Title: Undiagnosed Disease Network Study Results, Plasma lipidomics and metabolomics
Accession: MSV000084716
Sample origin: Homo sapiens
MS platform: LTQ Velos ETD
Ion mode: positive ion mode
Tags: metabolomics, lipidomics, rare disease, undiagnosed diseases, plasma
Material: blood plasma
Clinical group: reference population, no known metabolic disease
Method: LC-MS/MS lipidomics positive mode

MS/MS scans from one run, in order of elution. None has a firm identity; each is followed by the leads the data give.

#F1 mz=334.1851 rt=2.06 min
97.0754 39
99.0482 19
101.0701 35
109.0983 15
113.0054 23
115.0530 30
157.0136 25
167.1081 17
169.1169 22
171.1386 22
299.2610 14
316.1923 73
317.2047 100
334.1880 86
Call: Fragments with one fitting formula: 101.0701 C4H9N2O+, 97.0754 C5H9N2+.

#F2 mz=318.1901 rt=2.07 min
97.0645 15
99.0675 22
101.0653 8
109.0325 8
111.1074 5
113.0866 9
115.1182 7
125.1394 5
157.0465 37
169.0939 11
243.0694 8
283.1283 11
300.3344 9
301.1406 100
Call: The ion is C15H28NO6+. This scan alone may not settle the call. Some main peaks are unassigned, so the spectrum may be mixed.

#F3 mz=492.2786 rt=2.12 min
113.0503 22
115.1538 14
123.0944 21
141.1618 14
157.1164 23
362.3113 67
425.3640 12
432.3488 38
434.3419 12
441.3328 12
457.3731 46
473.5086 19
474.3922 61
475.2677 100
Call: Tentative composition C23H42NO10+. This scan alone may not settle the call. Some main peaks are unassigned, so the spectrum may be mixed.

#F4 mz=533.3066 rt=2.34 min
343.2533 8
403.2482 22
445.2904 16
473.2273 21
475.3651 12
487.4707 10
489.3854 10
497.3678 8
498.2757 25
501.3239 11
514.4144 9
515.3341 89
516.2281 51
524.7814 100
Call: Tentative composition C28H46NaO8+. This scan alone may not settle the call.

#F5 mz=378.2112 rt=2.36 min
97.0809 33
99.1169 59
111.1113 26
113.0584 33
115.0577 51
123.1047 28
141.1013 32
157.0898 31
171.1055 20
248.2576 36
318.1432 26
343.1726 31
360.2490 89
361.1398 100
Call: Fragments with one fitting formula: 99.1169 C7H15+.

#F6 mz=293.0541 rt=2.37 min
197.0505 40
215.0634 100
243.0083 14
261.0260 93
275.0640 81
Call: Reads as inorganic or metal-containing ion. This scan alone may not settle the call.

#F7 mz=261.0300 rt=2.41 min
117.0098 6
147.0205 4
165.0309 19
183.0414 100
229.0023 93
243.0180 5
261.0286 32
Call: Reads as metal adduct ion.

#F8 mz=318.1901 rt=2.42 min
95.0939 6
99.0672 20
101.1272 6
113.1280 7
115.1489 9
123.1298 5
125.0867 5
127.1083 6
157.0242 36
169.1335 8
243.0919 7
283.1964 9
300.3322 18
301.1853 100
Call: The ion is C15H28NO6+. This scan alone may not settle the call. Some main peaks are unassigned, so the spectrum may be mixed.
